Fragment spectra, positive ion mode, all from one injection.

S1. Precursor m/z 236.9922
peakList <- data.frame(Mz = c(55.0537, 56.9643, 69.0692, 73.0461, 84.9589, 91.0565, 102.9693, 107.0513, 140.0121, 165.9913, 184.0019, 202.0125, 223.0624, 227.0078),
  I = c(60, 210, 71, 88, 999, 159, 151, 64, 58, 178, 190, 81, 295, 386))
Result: No formula scored well. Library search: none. tR 3.4 min.

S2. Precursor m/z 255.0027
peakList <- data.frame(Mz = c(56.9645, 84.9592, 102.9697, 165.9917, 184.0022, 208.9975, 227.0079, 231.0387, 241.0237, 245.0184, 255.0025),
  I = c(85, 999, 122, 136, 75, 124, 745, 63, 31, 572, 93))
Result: Reads as calcium adduct ion (CaC6H7N4O5+). (p = 0.59). tR 3.4 min.

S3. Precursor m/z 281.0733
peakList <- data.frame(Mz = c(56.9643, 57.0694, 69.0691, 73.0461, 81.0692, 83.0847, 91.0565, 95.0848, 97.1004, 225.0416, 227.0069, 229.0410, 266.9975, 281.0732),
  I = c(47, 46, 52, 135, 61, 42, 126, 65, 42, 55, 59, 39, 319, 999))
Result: Reads as siloxane background ion. (p = 0.95). tR 3.4 min.

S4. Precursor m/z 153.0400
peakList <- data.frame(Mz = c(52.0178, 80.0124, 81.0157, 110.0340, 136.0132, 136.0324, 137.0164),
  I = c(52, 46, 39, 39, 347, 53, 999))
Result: Ion formula C5H5N4O2+; adduct and structure open. Some main peaks are unassigned, so the spectrum may be mixed. tR 3.4 min.

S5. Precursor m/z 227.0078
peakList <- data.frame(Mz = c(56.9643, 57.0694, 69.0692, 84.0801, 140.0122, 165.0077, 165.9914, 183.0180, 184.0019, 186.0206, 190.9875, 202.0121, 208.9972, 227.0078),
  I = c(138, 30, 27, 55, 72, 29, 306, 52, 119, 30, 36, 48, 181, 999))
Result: Reads as metal adduct ion. (p = 0.53). tR 3.4 min.

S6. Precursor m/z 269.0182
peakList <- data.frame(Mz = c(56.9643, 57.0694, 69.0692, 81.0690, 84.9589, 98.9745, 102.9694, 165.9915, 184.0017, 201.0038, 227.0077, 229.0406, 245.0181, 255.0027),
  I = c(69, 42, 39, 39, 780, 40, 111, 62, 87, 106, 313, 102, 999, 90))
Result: Reads as calcium adduct ion (CaC7H9N4O5+). (p = 0.55). tR 3.4 min.

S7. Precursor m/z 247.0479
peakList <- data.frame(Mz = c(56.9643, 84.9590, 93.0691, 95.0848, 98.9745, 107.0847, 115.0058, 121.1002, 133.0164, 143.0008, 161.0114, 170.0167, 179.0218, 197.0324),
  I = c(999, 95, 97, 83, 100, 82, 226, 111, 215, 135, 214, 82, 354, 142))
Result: Reads as calcium adduct ion (CaC8H15O6+). (p = 0.59). tR 3.4 min.

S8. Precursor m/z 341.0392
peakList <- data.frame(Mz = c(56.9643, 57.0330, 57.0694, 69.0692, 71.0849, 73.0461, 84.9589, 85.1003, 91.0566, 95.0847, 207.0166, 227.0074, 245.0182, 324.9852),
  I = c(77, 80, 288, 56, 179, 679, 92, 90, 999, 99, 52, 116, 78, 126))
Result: By mass alone: 95.0847 C7H11+, 85.1003 C6H13+, 71.0849 C5H11+, 69.0692 C5H9+, 57.0694 C4H9+, 57.0330 C3H5O+. No formula scored well. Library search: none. tR 3.4 min.

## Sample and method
Organism: Homo sapiens
Acquired on: Orbitrap Fusion Lumos
Material: plasma (NIST RM 8231 suite)
Method: C18 HSS T3, positive mode
Extract: cold ethanol protein precipitation
Group: suite 1 material B
Project: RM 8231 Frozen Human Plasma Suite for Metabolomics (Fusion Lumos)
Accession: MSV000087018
